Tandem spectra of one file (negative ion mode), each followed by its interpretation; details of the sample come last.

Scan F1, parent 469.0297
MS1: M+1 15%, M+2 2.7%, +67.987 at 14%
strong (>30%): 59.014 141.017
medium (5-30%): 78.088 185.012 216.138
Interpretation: Reads as salt cluster ion (C12H18O12Na5-). (p = 0.72). RT 9.5 min. Collision energy 77.

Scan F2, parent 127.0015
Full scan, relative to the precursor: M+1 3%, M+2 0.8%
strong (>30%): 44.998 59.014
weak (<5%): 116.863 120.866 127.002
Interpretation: Reads as salt cluster ion (C3H4O4Na-). A better scan would help confirm this. (p = 0.95). RT 9.5 min. Collision energy 77.

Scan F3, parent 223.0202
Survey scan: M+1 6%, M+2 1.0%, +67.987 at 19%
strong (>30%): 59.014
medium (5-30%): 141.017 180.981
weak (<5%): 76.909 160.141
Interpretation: Reads as salt cluster ion (C6H9O6Na2-). (p = 0.97). RT 9.5 min. Collision energy 77.

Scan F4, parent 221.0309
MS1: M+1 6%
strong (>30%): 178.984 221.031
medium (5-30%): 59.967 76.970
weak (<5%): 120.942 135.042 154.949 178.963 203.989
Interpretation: Reads as inorganic or metal-containing ion. (p = 0.80). RT 9.5 min. Collision energy 77.

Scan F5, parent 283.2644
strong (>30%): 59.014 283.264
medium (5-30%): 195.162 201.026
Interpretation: C18H35O2-; most likely C18H36O2 as [M-H]-. No structure assigned. The spectrum may be mixed. RT 9.5 min. Collision energy 77.

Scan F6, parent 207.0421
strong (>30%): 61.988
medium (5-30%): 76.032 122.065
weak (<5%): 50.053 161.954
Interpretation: Tentative formulas, best first: C9H7N2O4- (score 0.23, explains 66%). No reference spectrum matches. RT 9.5 min. Collision energy 77.

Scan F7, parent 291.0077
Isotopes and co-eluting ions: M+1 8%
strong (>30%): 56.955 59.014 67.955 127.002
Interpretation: Tentative composition C7H14Cl2N2O4P-. Some main peaks are unassigned, so the spectrum may be mixed. RT 9.5 min. Collision energy 77.

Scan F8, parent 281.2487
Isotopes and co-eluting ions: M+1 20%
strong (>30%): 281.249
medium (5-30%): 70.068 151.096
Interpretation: Tentative composition C18H33O2-. A better scan would help confirm this. RT 9.5 min. Collision energy 77.

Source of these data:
Organism: Escherichia coli
Mass spectrometer: Thermo Orbitrap Exploris 240
This injection: strain: clinical isolate; treatment: untreated growth control; time: 4 h; material: bacterial cell pellet
Study: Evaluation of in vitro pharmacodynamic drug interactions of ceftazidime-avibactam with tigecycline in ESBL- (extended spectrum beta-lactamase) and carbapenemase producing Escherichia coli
